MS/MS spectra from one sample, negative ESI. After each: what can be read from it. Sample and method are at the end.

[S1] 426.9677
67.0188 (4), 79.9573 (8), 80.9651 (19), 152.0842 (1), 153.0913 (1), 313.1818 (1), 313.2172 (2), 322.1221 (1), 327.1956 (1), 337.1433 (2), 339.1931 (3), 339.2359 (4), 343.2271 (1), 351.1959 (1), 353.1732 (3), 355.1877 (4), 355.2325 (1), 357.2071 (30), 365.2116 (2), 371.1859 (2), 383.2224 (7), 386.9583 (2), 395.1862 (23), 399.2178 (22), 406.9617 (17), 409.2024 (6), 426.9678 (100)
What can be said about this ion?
Reads as inorganic or metal-containing ion. This scan alone may not settle the call. (p = 0.78).

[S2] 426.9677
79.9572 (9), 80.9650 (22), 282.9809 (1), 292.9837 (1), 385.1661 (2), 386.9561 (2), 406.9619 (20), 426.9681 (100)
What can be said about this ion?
Reads as inorganic or metal-containing ion. (p = 0.80).

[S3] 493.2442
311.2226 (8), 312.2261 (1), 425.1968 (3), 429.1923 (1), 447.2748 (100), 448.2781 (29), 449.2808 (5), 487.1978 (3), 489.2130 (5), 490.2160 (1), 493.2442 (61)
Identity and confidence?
The ion is C26H37O9-. This scan alone may not settle the call. Much of the strong signal is not assigned to this ion.
